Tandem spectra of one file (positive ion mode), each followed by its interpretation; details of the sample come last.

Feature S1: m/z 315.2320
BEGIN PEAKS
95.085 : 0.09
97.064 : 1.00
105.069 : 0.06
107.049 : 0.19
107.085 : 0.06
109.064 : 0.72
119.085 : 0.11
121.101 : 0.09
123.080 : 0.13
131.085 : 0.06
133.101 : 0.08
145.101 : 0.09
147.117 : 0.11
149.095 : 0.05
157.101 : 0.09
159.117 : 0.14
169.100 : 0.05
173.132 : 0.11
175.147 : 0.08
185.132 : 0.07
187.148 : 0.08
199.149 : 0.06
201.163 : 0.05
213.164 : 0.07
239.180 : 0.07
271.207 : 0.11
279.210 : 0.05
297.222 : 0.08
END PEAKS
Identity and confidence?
Ion C21H31O2+, likely [M+H]+ of C21H30O2; structure open. Estimated probability 0.82. Retention time: 9.4 min.
Fragment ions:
95.085 = C7H11+
97.064 = C6H9O+
105.069 = C8H9+
107.049 = C7H7O+
107.085 = C8H11+
109.064 = C7H9O+
119.085 = C9H11+ (loss of C12H20O2)
121.101 = C9H13+ (loss of C12H18O2)
123.080 = C8H11O+ (loss of C13H20O)
131.085 = C10H11+ (loss of C11H20O2)
133.101 = C10H13+ (loss of C11H18O2)
145.101 = C11H13+ (loss of C10H18O2)
147.117 = C11H15+ (loss of C10H16O2)
149.095 = C10H13O+ (loss of C11H18O)
157.101 = C12H13+ (loss of C9H18O2)
159.117 = C12H15+ (loss of C9H16O2)
169.100 = C13H13+ (loss of C8H18O2)
173.132 = C13H17+ (loss of C8H14O2)
175.147 = C13H19+ (loss of C8H12O2)
185.132 = C14H17+ (loss of C7H14O2)
187.148 = C14H19+ (loss of C7H12O2)
201.163 = C15H21+ (loss of C6H10O2)
213.164 = C16H21+ (loss of C5H10O2)
239.180 = C18H23+ (loss of C3H8O2)
279.210 = C21H27+ (loss of 2 H2O)

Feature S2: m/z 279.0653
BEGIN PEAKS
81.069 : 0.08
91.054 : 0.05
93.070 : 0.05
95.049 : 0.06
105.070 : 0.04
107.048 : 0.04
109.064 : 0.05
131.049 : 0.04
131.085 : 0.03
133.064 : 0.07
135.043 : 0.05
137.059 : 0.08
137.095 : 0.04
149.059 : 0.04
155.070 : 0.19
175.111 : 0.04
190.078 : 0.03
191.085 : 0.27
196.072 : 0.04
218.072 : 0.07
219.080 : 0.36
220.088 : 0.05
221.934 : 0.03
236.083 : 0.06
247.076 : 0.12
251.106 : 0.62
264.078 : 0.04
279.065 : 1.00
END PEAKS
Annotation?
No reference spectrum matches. No formula scored well. Fragments with one fitting formula: 155.070 C8H11O3+, 109.064 C7H9O+, 107.048 C7H7O+, 95.049 C6H7O+, 93.070 C7H9+, 91.054 C7H7+, 81.069 C6H9+. Retention time: 9.4 min.

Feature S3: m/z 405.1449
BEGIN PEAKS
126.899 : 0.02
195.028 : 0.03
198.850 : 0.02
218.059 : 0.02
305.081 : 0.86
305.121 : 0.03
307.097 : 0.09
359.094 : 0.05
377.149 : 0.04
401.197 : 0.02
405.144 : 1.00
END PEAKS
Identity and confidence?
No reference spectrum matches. No formula scored well. Retention time: 9.6 min.

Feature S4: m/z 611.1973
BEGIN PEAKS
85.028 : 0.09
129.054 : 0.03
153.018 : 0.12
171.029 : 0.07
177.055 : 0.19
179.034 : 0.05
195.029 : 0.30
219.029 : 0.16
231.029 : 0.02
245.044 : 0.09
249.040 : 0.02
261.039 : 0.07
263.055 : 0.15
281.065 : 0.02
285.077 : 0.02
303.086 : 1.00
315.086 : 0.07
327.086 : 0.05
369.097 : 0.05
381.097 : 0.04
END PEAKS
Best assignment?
Composition C28H35O15+; not identified further. Retention time: 9.8 min.

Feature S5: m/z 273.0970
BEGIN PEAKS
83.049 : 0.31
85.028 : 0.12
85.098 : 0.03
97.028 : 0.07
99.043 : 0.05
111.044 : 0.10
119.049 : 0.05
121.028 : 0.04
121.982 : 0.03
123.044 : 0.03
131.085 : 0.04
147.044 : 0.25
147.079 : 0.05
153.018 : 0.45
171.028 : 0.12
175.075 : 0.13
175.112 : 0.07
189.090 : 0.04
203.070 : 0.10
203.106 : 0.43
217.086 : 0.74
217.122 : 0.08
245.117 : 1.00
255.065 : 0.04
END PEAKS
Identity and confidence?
Ion formula probably C12H17O7+. The call may need more than this one scan. Much of the strong signal is not assigned to this ion. Retention time: 10.3 min.

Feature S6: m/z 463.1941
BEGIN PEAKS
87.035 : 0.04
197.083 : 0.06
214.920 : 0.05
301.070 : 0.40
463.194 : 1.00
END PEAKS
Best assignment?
Ion formula probably C22H32NaO9+. This ion alone may not settle the call. Retention time: 10.3 min.

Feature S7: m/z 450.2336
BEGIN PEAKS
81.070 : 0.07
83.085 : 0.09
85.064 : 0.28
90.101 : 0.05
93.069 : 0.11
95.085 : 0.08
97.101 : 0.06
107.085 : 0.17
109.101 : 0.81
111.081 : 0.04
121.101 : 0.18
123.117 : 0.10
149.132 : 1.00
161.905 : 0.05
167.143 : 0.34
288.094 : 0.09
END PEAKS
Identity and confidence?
Ion C20H36NO10+, likely [M+NH4]+ of C20H32O10; structure open. A better scan would help confirm this. Estimated probability 0.83. Retention time: 10.7 min.
Fragment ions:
81.070 = C6H9+
83.085 = C6H11+
85.064 = C5H9O+
93.069 = C7H9+
95.085 = C7H11+
97.101 = C7H13+
107.085 = C8H11+
109.101 = C8H13+
111.081 = C7H11O+
121.101 = C9H13+
123.117 = C9H15+
149.132 = C11H17+
167.143 = C11H19O+

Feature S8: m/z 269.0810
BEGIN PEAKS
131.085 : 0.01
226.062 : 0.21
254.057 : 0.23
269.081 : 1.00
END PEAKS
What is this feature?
Ion C16H13O4+, likely [M+H]+ of C16H12O4; structure open. Estimated probability 0.81. Retention time: 10.8 min.
Fragment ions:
226.062 = C14H10O3+•
254.057 = C15H10O4+•
269.081 = C16H13O4+ (precursor)
Structure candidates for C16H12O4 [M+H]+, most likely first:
Tectochrysin, COc1cc(O)c2c(=O)cc(-c3ccccc3)oc2c1 (0.27)
none of these (0.73)

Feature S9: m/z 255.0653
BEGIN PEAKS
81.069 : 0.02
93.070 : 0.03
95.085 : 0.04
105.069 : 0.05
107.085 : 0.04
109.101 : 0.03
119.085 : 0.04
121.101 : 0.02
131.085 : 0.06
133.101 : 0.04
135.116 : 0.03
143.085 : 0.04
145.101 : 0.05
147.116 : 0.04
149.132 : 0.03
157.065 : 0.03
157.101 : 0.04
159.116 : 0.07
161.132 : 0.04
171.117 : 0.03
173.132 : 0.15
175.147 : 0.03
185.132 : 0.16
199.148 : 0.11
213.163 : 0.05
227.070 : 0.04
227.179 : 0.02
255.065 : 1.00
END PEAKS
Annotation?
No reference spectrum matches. No formula scored well. Neutral losses: CO to 227.070. Retention time: 10.8 min.

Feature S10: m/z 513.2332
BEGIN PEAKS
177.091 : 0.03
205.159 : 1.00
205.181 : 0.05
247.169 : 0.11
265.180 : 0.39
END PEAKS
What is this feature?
Ion formula probably C25H37O11+. Estimated probability 0.85. Retention time: 11.0 min.
Fragment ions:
205.159 = C14H21O+
247.169 = C16H23O2+
265.180 = C16H25O3+

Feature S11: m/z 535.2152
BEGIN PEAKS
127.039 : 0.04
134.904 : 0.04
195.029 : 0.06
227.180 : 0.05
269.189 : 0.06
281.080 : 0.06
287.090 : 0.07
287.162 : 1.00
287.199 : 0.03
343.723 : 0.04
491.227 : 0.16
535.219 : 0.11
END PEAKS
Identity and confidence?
Ion formula probably C25H36NaO11+. This ion alone may not settle the call. Estimated probability 0.83. Retention time: 11.1 min.
Fragment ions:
127.039 = C6H7O3+
195.029 = C9H7O5+
227.180 = C17H23+
269.189 = C19H25O+
281.080 = C17H13O4+
287.090 = C16H15O5+
287.162 = C16H24NaO3+
535.219 = C25H36NaO11+ (precursor)

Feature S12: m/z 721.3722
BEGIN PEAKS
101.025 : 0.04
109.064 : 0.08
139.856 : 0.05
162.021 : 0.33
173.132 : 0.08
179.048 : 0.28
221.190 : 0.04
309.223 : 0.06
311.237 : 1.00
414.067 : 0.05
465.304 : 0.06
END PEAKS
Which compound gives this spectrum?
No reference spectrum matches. No formula scored well. Fragments with one fitting formula: 173.132 C13H17+, 109.064 C7H9O+. Retention time: 12.2 min.

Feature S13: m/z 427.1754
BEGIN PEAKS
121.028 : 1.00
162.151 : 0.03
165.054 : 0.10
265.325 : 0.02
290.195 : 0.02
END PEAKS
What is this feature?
Ion formula probably C24H27O7+. Estimated probability 0.59. Retention time: 12.5 min.
Fragment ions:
121.028 = C7H5O2+
165.054 = C9H9O3+

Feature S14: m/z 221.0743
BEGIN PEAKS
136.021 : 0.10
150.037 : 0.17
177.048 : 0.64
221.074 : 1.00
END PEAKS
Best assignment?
Tentatively 2-(4-Morpholinyl)benzothiazole, c1ccc2sc(N3CCOCC3)nc2c1 (C11H12N2OS, [M+H]+). Estimated probability 0.53. Retention time: 12.6 min.
Fragment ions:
136.021 = C7H6NS+ (loss of C4H7NO)
150.037 = C8H8NS+ (loss of C3H5NO)
177.048 = C9H9N2S+ (loss of C2H4O)
221.074 = C11H13N2OS+ (precursor)
Structure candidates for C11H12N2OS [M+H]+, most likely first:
2-(4-Morpholinyl)benzothiazole, c1ccc2sc(N3CCOCC3)nc2c1 (0.53)
none of these (0.47)

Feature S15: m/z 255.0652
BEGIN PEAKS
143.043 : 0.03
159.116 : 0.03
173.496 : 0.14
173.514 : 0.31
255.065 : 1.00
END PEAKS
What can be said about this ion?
Ion formula probably C15H11O4+. A better scan would help confirm this. Retention time: 12.8 min.

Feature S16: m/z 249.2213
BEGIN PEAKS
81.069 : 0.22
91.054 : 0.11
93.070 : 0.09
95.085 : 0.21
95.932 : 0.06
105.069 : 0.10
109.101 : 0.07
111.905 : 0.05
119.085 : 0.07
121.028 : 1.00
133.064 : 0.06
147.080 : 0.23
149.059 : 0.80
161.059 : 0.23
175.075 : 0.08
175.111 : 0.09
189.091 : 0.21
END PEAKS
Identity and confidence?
Ion formula probably C17H29O+. The call may need more than this one scan. Much of the strong signal is not assigned to this ion. Retention time: 13.1 min.

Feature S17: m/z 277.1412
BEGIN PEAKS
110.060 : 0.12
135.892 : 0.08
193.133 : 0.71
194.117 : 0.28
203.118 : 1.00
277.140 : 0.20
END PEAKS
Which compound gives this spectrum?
Composition C14H22NaO4+; not identified further. This ion alone may not settle the call. Much of the strong signal is not assigned to this ion. Retention time: 13.5 min.

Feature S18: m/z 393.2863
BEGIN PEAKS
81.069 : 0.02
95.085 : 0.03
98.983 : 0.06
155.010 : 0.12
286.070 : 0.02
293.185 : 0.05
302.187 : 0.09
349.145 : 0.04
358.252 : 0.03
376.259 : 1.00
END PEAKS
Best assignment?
Ion formula probably C21H37N4O3+. Estimated probability 0.68. Retention time: 14.4 min.
Fragment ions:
293.185 = C16H25N2O3+ (loss of C5H12N2)
376.259 = C21H34N3O3+ (loss of NH3)
Structure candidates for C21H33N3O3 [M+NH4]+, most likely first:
CC(C)(C)C(=O)Nc1cc(NC(=O)C(C)(C)C)cc(NC(=O)C(C)(C)C)c1 (0.50)
none of these (0.50)

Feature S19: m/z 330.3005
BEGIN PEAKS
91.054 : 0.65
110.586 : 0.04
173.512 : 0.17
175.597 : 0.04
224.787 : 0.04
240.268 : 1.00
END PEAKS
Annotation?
Ion C19H40NO3+, likely [M+H]+ of C19H39NO3; structure open. Estimated probability 0.71. Retention time: 14.7 min.
Fragment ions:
91.054 = C7H7+
240.268 = C16H34N+ (loss of C3H6O3)

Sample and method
Sample origin: Sorghum bicolor
MS platform: Orbitrap Fusion
Sample metadata: strain: accession PI56; method: HSS T3 reversed-phase LC, positive ESI, Orbitrap Fusion; material: root
Study: Sorghum Root Metabolomics
Keywords: Sorghum, root, plant
